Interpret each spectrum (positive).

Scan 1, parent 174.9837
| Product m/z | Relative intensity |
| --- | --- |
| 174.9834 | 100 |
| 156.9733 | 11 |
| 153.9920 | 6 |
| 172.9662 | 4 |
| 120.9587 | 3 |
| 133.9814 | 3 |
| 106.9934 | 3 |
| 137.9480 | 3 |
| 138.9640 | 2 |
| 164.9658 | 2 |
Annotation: Reads as inorganic or metal-containing ion. This scan alone may not settle the call. RT = 260 s

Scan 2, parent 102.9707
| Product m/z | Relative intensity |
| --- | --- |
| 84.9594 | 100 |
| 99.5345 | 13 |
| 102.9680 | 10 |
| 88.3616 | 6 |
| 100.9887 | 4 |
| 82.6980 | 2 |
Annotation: Reads as inorganic or metal-containing ion. This scan alone may not settle the call. RT = 265 s

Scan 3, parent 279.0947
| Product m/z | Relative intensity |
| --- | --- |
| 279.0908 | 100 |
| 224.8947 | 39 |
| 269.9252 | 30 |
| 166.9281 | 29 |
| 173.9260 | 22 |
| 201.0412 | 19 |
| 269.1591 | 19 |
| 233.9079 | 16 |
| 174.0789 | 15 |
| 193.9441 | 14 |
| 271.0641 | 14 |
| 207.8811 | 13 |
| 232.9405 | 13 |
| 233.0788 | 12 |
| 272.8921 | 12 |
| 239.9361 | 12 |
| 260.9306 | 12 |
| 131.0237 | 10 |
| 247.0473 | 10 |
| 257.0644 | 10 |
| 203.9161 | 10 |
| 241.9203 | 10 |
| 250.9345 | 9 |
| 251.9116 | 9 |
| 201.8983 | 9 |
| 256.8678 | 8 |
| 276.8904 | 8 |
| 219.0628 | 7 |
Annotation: Tentative composition C18H16OP+. This scan alone may not settle the call. Some main peaks are unassigned, so the spectrum may be mixed. RT = 271 s

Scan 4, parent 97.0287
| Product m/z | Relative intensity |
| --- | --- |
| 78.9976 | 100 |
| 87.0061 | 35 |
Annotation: Tentative composition C5H5O2+. This scan alone may not settle the call. Some main peaks are unassigned, so the spectrum may be mixed. RT = 272 s

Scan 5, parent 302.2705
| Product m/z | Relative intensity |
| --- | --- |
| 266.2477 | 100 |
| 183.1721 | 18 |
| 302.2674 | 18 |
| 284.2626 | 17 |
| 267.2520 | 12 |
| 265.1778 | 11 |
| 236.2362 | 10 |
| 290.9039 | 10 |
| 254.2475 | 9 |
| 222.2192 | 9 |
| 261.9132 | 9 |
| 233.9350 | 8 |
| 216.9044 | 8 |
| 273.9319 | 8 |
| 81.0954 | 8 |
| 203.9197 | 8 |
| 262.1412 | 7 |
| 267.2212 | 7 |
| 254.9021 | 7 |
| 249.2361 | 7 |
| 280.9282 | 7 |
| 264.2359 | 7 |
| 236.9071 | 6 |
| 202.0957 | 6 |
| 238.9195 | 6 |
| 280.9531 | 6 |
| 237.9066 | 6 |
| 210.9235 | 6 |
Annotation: Tentative composition C17H36NO3+. RT = 273 s.
Peak assignments: m/z 222.2192 C15H28N+ (C2H8O3 lost); m/z 236.2362 C16H30N+ (CH6O3 lost); m/z 254.2475 C16H32NO+ (CH4O2 lost); m/z 266.2477 C17H32NO+ (2 H2O lost); m/z 302.2674 C17H36NO3+ (precursor)

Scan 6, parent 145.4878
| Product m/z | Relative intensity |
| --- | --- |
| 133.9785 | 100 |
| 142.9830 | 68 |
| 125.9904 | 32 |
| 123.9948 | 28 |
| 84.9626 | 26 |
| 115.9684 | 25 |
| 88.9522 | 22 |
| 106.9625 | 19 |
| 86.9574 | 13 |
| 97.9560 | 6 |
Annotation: Reads as inorganic or metal-containing ion. RT = 273 s

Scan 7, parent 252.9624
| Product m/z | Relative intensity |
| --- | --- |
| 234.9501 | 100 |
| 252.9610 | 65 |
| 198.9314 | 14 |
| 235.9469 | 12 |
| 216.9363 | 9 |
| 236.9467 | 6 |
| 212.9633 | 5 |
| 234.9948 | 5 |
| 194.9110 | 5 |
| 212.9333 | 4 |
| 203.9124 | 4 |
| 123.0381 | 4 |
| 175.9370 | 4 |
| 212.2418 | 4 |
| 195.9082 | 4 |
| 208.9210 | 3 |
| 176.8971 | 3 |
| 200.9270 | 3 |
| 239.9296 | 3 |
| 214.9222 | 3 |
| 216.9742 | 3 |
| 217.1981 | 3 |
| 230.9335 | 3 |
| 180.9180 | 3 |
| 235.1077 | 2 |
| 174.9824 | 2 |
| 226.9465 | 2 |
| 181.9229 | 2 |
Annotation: Reads as inorganic or metal-containing ion. RT = 276 s

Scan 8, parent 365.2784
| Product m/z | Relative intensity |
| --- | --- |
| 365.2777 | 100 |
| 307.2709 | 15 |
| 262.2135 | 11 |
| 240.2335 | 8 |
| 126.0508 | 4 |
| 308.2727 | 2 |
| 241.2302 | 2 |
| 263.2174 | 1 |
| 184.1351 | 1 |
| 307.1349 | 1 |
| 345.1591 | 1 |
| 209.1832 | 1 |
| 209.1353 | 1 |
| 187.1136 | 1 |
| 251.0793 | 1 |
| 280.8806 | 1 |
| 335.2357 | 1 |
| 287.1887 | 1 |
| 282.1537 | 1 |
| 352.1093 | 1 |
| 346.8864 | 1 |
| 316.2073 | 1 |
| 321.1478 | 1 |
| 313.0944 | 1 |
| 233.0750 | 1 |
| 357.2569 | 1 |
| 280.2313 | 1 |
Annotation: [M+Na]+ of C19H38N2O3; probably Lauramidopropyl betaine, CCCCCCCCCCCC(=O)NCCC[N+](C)(C)CC(=O)[O-] or a near isomer. Class: Carboxylic acids and derivatives. RT = 277 s.
Candidates for C19H38N2O3 [M+Na]+, with the chance of each: 0.89 Lauramidopropyl betaine, CCCCCCCCCCCC(=O)NCCC[N+](C)(C)CC(=O)[O-]; 0.11 something else
Peak assignments: m/z 126.0508 C4H9NNaO2+; m/z 184.1351 C10H18NO2+; m/z 187.1136 C13H15O+; m/z 240.2335 C15H30NO+; m/z 241.2302 C14H29N2O+; m/z 262.2135 C15H29NNaO+; m/z 307.2709 C17H36N2NaO+ (C2H2O2 lost); m/z 365.2777 C19H38N2NaO3+ (precursor)

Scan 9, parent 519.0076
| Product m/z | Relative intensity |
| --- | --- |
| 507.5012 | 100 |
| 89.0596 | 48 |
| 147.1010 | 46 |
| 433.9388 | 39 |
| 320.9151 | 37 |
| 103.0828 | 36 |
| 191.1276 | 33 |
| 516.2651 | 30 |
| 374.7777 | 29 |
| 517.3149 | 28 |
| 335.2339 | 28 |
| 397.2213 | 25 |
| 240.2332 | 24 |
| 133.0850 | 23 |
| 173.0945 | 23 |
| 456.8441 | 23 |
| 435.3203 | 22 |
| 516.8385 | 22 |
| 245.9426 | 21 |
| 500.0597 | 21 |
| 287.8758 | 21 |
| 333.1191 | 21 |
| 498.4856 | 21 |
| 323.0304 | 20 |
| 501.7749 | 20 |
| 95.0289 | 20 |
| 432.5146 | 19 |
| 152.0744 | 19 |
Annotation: Not annotated. RT = 278 s

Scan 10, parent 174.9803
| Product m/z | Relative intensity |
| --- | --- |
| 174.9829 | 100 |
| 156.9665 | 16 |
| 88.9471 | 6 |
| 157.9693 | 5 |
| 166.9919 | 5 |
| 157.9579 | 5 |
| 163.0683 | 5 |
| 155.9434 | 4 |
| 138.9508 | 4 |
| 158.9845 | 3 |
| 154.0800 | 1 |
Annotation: Reads as inorganic or metal-containing ion. This scan alone may not settle the call. RT = 278 s

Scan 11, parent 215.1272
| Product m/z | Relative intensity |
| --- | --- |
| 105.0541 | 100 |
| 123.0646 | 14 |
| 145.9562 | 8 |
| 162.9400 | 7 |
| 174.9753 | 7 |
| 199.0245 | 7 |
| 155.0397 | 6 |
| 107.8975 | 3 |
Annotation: Ranked ion formulas (unconfirmed): C11H19O4+ (48% of fragment height). RT = 280 s

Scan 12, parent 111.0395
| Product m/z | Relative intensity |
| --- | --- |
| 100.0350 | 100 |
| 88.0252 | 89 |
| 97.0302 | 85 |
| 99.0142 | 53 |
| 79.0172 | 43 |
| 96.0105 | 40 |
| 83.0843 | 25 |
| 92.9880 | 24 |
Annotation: No confident match or formula. RT = 289 s

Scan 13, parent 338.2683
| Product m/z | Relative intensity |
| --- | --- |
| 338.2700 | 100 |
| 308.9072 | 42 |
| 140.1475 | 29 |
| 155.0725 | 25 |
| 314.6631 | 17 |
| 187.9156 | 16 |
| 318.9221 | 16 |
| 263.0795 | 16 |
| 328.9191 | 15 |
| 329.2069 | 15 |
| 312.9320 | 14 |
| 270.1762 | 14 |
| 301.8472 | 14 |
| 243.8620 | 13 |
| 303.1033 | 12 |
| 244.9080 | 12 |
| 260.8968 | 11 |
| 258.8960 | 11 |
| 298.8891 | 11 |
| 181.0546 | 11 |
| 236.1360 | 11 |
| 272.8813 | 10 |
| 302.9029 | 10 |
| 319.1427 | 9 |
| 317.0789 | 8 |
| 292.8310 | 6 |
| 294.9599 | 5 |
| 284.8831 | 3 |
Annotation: Tentative composition C18H37NNaO3+. This ion alone may not settle the call. Some main peaks are unassigned, so the spectrum may be mixed. RT = 291 s

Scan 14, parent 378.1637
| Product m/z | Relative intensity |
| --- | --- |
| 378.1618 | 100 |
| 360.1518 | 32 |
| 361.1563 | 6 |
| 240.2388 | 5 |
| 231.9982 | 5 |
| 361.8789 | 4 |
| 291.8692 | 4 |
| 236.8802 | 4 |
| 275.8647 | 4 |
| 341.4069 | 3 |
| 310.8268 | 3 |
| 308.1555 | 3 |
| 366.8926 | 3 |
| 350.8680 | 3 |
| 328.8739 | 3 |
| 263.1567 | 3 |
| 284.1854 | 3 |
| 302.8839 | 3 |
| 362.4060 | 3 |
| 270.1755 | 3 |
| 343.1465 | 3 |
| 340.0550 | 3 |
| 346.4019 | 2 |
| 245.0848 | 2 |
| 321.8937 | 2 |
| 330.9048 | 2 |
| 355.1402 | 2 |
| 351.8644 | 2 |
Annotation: [M+H]+ of C21H25ClFNO2; best candidate, uncertain: Reduced haloperidol, OC(CCCN1CCC(O)(c2ccc(Cl)cc2)CC1)c1ccc(F)cc1. RT = 294 s

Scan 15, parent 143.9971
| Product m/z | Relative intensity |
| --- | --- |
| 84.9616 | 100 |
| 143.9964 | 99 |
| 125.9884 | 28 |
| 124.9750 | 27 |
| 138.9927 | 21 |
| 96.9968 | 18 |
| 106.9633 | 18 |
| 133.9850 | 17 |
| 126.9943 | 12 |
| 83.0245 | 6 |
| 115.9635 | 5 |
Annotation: Reads as inorganic or metal-containing ion. RT = 296 s

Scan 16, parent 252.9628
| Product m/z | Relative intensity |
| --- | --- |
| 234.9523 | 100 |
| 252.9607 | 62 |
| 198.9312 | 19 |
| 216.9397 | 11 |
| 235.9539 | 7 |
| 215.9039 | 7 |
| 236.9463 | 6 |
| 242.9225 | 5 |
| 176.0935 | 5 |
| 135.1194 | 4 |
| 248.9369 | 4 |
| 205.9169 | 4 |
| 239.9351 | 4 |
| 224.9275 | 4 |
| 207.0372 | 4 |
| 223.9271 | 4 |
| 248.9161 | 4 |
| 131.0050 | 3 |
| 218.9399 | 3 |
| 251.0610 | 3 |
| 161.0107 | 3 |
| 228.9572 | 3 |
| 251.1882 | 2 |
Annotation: Reads as inorganic or metal-containing ion. RT = 296 s

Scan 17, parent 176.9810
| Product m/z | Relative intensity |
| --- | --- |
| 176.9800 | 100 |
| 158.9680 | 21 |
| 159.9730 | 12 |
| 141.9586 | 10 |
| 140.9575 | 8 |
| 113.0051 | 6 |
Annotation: Reads as inorganic or metal-containing ion. This scan alone may not settle the call. RT = 297 s

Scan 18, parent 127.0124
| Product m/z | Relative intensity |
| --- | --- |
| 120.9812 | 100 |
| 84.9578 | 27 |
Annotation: Reads as inorganic or metal-containing ion. This scan alone may not settle the call. RT = 297 s

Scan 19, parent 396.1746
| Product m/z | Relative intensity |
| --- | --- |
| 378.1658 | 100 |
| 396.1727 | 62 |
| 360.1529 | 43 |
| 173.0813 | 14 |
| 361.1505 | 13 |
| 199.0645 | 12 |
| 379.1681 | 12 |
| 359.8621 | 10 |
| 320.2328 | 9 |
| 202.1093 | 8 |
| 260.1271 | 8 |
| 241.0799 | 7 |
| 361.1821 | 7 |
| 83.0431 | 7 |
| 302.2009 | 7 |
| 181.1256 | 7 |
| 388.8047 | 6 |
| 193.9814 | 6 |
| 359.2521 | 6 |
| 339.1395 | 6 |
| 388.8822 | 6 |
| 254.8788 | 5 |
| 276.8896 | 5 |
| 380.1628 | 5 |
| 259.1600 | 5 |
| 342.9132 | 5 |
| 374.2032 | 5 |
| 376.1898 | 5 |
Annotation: Tentative composition C21H28ClFNO3+. This ion alone may not settle the call. RT = 297 s.
Peak assignments: m/z 241.0799 C13H15ClFO+; m/z 259.1600 C15H25ClF+; m/z 260.1271 C15H18NO3+; m/z 360.1529 C21H24ClFNO+ (2 H2O lost); m/z 378.1658 C21H26ClFNO2+ (H2O lost); m/z 396.1727 C21H28ClFNO3+ (precursor)

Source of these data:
Organism or sample type: Homo sapiens
Mass spectrometer: maXis
Material: facial skin swab
Method: C18 reverse phase, ESI positive, maXis
Extract: ethanol-water 1:1
Clinical group: healthy
Dataset: Shiseido skin samples
MassIVE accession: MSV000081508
